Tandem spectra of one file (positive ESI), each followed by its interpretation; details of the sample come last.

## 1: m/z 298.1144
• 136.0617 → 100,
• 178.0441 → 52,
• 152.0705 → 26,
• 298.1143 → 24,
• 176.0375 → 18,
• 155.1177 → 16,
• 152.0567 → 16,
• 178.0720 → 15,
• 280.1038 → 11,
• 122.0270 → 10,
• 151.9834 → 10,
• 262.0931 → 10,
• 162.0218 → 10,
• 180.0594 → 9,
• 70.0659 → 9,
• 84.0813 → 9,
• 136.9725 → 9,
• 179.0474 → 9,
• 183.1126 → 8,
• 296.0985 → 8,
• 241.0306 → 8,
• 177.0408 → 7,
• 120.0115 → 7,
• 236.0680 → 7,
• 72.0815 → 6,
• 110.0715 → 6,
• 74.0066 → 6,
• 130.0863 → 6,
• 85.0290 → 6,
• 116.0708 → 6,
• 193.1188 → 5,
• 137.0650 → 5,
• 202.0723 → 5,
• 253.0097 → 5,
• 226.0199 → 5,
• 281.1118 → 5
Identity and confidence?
Best ion formula, uncertain: C11H16N5O5+. Eluted at 7.4 min. Energy setting: 30.
Peak assignments: 298.1143 precursor; 280.1038 C11H14N5O4+ (loss of H2O); 262.0931 C11H12N5O3+ (loss of 2 H2O); 183.1126 C9H15N2O2+; 155.1177 C8H15N2O+; 152.0705 C8H10NO2+; 152.0567 C5H6N5O+; 136.0617 C5H6N5+; 130.0863 C6H12NO2+; 116.0708 C5H10NO2+; 110.0715 C5H8N3+; 85.0290 C4H5O2+; 84.0813 C5H10N+; 72.0815 C4H10N+; 70.0659 C4H8N+

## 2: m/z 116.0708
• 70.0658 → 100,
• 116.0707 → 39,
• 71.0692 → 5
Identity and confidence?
Likely Proline, O=C(O)C1CCCN1 or a close isomer (C5H9NO2, [M+H]+). Likely class: Carboxylic acids and derivatives. Eluted at 7.4 min. Energy setting: 30.
Candidates for C5H9NO2 [M+H]+, with the chance of each: Proline, O=C(O)C1CCCN1, p=0.46; other, p=0.54
Peak assignments: 116.0707 precursor; 70.0658 C4H8N+ (loss of CH2O2)

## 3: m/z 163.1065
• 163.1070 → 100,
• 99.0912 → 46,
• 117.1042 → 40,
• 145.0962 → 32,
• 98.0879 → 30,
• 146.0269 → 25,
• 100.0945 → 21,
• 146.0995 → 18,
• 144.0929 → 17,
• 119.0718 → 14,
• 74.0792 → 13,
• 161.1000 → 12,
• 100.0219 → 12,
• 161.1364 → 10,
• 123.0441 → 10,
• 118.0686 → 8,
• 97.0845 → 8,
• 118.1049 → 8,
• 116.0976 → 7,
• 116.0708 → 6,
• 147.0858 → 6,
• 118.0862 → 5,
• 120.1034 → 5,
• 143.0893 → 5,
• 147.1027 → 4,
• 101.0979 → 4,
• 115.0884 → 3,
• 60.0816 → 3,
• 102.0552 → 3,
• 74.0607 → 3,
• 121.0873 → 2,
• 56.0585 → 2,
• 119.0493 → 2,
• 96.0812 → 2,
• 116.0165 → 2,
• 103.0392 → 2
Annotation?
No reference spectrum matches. No formula scored well. Mass differences fit H2O to 145.0962, CH3NO to 118.0862, CH2O2 + H2O to 99.0912. Low-mass fragments fit 118.0862 C5H12NO2+, 116.0708 C5H10NO2+, 102.0552 C4H8NO2+, 99.0912 C5H11N2+, 74.0607 C3H8NO+. Eluted at 7.4 min. Energy setting: 30.

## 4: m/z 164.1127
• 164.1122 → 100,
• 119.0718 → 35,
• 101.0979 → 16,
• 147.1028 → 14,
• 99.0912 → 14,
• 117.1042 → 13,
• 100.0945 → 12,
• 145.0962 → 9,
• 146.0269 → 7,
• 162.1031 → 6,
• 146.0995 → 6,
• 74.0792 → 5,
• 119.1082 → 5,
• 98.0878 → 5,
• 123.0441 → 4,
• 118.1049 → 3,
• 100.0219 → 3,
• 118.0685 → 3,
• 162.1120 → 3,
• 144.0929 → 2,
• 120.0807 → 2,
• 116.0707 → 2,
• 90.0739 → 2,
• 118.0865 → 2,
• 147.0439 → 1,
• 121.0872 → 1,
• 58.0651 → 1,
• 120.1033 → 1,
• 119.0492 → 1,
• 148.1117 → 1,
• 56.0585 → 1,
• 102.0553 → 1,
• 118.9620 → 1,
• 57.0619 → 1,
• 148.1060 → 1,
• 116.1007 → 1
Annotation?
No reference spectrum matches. No formula scored well. Eluted at 7.3 min. Energy setting: 30.

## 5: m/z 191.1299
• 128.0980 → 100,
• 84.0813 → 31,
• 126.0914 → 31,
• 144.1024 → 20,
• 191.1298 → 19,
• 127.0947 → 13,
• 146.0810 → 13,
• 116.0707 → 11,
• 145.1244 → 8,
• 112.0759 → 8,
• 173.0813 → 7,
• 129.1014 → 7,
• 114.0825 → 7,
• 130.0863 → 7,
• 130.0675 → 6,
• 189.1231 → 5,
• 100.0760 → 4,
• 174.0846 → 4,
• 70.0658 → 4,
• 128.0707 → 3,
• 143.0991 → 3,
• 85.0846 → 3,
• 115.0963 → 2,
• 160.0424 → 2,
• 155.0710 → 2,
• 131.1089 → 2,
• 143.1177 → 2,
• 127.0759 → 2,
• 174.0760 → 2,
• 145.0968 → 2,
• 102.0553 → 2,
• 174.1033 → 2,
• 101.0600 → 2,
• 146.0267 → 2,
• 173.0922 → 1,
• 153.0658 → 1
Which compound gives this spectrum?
Best ion formula, uncertain: C8H17N2O3+. What was isolated is the M+2 isotope of that ion. Eluted at 7.4 min. Energy setting: 30.

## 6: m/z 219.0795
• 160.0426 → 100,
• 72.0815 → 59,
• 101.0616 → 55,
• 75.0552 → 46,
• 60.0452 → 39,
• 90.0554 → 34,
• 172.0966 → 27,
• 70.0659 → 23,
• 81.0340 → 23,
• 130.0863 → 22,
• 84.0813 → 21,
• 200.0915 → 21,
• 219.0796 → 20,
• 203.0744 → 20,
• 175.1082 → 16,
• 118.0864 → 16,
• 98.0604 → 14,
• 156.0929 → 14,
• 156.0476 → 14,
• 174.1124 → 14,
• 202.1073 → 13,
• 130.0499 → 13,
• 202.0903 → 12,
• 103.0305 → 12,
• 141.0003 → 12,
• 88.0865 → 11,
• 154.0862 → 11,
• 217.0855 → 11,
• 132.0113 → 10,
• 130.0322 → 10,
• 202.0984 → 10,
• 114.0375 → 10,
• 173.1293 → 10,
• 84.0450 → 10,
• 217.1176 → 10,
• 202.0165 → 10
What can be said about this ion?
Best ion formula, uncertain: C8H15N2O3S+. Eluted at 7.3 min. Energy setting: 30.
Peak assignments: 219.0796 precursor; 175.1082 C7H15N2O3+ (loss of CS); 172.0966 C8H14NO3+ (loss of HNS); 160.0426 C6H10NO2S+ (loss of C2H5NO); 156.0476 C7H10NOS+ (loss of CH5NO2); 154.0862 C8H12NO2+ (loss of H3NOS); 141.0003 C6H5O2S+ (loss of C2H10N2O); 132.0113 C4H6NO2S+ (loss of C4H9NO); 130.0863 C6H12NO2+ (loss of C2H3NOS); 130.0499 C5H8NO3+ (loss of C3H7NS); 130.0322 C5H8NOS+ (loss of C3H7NO2); 118.0864 C5H12NO2+; 114.0375 C5H8NS+; 98.0604 C5H8NO+; 90.0554 C3H8NO2+; 84.0813 C5H10N+; 84.0450 C4H6NO+; 81.0340 C5H5O+; 75.0552 C2H7N2O+; 72.0815 C4H10N+; 70.0659 C4H8N+; 60.0452 C2H6NO+

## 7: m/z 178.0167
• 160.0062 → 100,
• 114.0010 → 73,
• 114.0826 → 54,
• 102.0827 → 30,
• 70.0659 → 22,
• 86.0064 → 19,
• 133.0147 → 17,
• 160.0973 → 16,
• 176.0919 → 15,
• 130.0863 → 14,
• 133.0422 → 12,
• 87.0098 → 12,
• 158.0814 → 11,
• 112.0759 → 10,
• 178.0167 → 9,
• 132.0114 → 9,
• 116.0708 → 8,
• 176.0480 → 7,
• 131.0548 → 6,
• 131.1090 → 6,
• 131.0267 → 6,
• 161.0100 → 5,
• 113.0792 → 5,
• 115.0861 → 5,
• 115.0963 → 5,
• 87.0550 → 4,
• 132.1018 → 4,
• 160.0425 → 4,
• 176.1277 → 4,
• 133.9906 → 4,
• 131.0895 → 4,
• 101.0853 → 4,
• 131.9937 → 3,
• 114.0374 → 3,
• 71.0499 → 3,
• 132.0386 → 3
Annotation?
Likely formula C5H7NO4S ([M+H]+, ion C5H8NO4S+). Eluted at 7.4 min. Energy setting: 30.
Candidates for C5H7NO4S [M+H]+, with the chance of each: Tidiacic, O=C(O)C1CSC(C(=O)O)N1, p=0.19; O=C(O)CCC(N=S)C(=O)O (in silico), p=0.04; 2-(oxaldehydoylamino)-3-sulfanylpropanoic acid, O=CC(=O)NC(CS)C(=O)O, p=0.03; other, p=0.74
Peak assignments: 178.0167 precursor; 160.0062 C5H6NO3S+ (loss of H2O); 132.0114 C4H6NO2S+ (loss of CH2O2); 114.0010 C4H4NOS+ (loss of CH2O2 + H2O); 86.0064 C3H4NS+ (loss of C2H4O4); 70.0659 C4H8N+

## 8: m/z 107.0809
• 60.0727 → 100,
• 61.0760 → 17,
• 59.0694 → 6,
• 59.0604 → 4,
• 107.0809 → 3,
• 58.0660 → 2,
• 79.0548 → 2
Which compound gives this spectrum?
Best ion formula, uncertain: C3H11N2O2+. Another ion of the same compound would help confirm this. Some main peaks are unassigned, so the spectrum may be mixed. Eluted at 7.3 min. Energy setting: 30.

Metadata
Organism or sample type: Mus musculus gut microbiota
MS platform: Thermo Q Exactive Orbitrap
Method: HILIC positive mode
Treatment: 13C-inulin
Time: 24 h
Material: culture medium of fecal microbiota
Dose: 4 g/L
Run details: chromatography: HILIC; SeQuant ZIC-HILIC (150 x 2.1mm, 5um)
Data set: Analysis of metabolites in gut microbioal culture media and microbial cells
